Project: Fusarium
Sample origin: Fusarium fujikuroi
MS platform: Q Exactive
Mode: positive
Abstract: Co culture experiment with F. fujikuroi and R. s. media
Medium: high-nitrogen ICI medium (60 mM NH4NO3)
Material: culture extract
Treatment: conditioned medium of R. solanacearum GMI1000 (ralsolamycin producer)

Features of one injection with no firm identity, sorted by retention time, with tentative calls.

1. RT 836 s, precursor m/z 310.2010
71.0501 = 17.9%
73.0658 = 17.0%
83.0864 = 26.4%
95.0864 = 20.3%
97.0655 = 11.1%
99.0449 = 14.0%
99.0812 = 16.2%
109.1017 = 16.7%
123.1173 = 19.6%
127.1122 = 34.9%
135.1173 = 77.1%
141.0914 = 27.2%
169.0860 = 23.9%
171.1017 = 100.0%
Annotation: Likely formula C17H24O4 ([M+NH4]+, ion C17H28NO4+). Confidence 0.81.
Peaks:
  171.1017 C9H15O3+
  169.0860 C9H13O3+
  141.0914 C8H13O2+
  135.1173 C10H15+
  127.1122 C8H15O+
  123.1173 C9H15+
  109.1017 C8H13+
  99.0812 C6H11O+
  99.0449 C5H7O2+
  97.0655 C6H9O+
  95.0864 C7H11+
  83.0864 C6H11+
  73.0658 C4H9O+
  71.0501 C4H7O+

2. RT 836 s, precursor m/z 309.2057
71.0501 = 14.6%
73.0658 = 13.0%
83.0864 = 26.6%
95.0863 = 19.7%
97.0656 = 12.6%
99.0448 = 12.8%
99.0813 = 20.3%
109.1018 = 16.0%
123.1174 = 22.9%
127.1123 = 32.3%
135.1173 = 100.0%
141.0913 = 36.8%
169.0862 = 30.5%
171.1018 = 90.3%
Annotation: Likely formula C18H28O4 ([M+H]+, ion C18H29O4+). Confidence 0.83.
Peaks:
  171.1018 C9H15O3+
  169.0862 C9H13O3+
  141.0913 C8H13O2+
  135.1173 C10H15+
  127.1123 C8H15O+
  123.1174 C9H15+
  109.1018 C8H13+
  99.0813 C6H11O+
  99.0448 C5H7O2+
  97.0656 C6H9O+
  95.0863 C7H11+
  83.0864 C6H11+
  73.0658 C4H9O+
  71.0501 C4H7O+

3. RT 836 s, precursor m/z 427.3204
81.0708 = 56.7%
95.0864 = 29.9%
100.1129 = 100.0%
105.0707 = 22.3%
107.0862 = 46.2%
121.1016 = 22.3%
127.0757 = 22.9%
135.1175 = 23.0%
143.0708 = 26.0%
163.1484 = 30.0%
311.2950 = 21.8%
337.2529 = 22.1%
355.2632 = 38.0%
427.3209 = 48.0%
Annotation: Ion formula probably C28H43O3+. Confidence 0.79.
Peaks:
  427.3209 C28H43O3+ (precursor)
  355.2632 C24H35O2+
  337.2529 C24H33O+
  311.2950 C20H39O2+
  163.1484 C12H19+
  135.1175 C10H15+
  127.0757 C7H11O2+
  121.1016 C9H13+
  107.0862 C8H11+
  105.0707 C8H9+
  95.0864 C7H11+
  81.0708 C6H9+

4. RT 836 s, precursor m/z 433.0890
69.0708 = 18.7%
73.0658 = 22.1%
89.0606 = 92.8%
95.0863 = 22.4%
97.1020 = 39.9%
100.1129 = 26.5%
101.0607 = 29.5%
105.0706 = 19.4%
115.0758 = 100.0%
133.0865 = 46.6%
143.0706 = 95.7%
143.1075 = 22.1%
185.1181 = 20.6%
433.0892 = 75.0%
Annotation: Likely formula C22H18O8 ([M+Na]+, ion C22H18NaO8+). A better scan would help confirm this. Confidence 0.74.
Peaks:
  433.0892 C22H18NaO8+ (precursor)
  115.0758 C6H11O2+
  105.0706 C8H9+
  101.0607 C5H9O2+
  95.0863 C7H11+
  89.0606 C4H9O2+
  73.0658 C4H9O+
  69.0708 C5H9+

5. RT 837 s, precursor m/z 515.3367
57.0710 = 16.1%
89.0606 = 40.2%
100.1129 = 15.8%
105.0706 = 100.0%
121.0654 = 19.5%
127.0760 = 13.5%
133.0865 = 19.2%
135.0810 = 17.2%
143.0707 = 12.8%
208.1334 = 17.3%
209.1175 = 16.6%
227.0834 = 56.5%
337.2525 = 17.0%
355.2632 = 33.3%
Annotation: By mass alone: 135.0810 C9H11O+, 133.0865 C6H13O3+, 127.0760 C7H11O2+, 121.0654 C8H9O+, 105.0706 C8H9+, 100.1129 C6H14N+, 89.0606 C4H9O2+. Commonly read as 133.0865 (polyethylene glycol unit), 89.0606 (polyethylene glycol unit), though other structures fit.

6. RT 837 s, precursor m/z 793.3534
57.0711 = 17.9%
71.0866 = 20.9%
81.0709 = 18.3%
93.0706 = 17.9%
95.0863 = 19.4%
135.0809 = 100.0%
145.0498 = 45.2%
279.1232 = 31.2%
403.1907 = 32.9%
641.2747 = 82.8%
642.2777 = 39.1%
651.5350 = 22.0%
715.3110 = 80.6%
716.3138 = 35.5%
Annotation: Neutral losses: C6H6 to 715.3110. By mass alone: 135.0809 C9H11O+, 95.0863 C7H11+, 93.0706 C7H9+.

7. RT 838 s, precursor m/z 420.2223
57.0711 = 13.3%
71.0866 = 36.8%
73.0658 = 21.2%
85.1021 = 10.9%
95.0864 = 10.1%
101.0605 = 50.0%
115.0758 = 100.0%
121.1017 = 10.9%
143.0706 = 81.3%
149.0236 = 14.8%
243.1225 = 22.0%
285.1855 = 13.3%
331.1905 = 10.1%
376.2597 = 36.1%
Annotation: Likely formula C19H30O9 ([M+NH4]+, ion C19H34NO9+). Confidence 0.81.
Peaks:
  149.0236 C8H5O3+
  121.1017 C9H13+
  115.0758 C6H11O2+
  101.0605 C5H9O2+
  95.0864 C7H11+
  85.1021 C6H13+
  73.0658 C4H9O+
  71.0866 C5H11+
  57.0711 C4H9+

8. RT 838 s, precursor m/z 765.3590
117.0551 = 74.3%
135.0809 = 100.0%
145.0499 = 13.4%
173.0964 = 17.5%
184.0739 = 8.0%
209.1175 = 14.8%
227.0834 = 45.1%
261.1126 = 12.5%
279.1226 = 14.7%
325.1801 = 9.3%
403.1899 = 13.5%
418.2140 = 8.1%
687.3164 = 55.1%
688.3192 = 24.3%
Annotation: Neutral losses: C6H6 to 687.3164. By mass alone: 135.0809 C9H11O+, 117.0551 C5H9O3+.

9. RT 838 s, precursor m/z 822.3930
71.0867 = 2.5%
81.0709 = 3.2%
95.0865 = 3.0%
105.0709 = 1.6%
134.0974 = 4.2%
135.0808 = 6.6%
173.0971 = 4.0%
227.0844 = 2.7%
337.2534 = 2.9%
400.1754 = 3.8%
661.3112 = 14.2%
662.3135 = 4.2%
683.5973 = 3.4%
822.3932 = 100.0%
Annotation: By mass alone: 135.0808 C9H11O+, 134.0974 C9H12N+, 105.0709 C8H9+, 95.0865 C7H11+, 81.0709 C6H9+.

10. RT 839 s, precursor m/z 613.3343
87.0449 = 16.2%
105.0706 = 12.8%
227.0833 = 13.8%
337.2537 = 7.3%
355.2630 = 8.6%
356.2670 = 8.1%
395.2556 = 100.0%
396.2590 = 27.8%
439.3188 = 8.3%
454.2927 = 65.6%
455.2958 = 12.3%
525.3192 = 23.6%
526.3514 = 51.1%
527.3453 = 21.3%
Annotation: Ion formula probably C33H50NaO9+. Another ion of the same compound would help confirm this. Confidence 0.75.
Peaks:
  525.3192 C30H46NaO6+
  439.3188 C27H44NaO3+
  395.2556 C24H36NaO3+
  337.2537 C24H33O+
  105.0706 C8H9+
  87.0449 C4H7O2+

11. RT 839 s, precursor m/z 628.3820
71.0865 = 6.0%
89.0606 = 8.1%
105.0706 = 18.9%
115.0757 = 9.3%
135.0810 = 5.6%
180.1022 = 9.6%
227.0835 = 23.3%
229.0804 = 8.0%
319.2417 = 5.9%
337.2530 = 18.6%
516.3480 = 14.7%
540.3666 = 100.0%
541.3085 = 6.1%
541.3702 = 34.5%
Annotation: Ion formula probably C34H55NNaO8+. Another ion of the same compound would help confirm this. Confidence 0.81.
Peaks:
  540.3666 C31H51NNaO5+
  337.2530 C24H33O+
  180.1022 C10H14NO2+
  135.0810 C9H11O+
  115.0757 C6H11O2+
  105.0706 C8H9+
  71.0865 C5H11+

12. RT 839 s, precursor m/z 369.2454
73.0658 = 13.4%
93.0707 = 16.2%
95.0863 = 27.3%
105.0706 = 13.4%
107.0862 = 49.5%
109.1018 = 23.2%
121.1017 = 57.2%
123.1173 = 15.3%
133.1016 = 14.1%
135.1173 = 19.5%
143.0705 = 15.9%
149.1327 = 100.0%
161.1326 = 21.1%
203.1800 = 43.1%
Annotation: Formula candidates: C21H37O3S+ (92% of fragment height). By mass alone: 161.1326 C12H17+, 149.1327 C11H17+, 135.1173 C10H15+, 133.1016 C10H13+, 123.1173 C9H15+, 121.1017 C9H13+, 109.1018 C8H13+, 107.0862 C8H11+, 105.0706 C8H9+, 95.0863 C7H11+, 93.0707 C7H9+.

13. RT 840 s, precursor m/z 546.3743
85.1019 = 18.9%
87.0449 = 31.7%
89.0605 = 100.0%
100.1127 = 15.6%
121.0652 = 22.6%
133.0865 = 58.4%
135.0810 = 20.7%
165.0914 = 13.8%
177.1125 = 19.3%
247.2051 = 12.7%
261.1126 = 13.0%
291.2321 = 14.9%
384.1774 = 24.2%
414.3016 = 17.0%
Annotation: Formula candidates: C27H52N3O8+ (94% of fragment height). By mass alone: 135.0810 C9H11O+, 133.0865 C6H13O3+, 121.0652 C8H9O+, 100.1127 C6H14N+, 89.0605 C4H9O2+, 87.0449 C4H7O2+, 85.1019 C6H13+. Commonly read as 133.0865 (polyethylene glycol unit), 89.0605 (polyethylene glycol unit), though other structures fit.

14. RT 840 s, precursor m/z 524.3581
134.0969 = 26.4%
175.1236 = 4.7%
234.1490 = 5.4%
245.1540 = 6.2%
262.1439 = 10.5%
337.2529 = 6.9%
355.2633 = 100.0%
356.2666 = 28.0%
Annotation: Ion formula probably C29H50NO7+. Much of the strong signal is not assigned to this ion.

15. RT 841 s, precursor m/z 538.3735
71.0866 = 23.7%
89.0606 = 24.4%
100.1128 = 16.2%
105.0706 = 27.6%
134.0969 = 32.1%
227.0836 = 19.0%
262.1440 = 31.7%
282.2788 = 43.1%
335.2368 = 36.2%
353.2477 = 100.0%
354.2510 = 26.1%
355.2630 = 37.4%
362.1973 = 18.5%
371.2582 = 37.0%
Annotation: Ion formula probably C30H52NO7+.
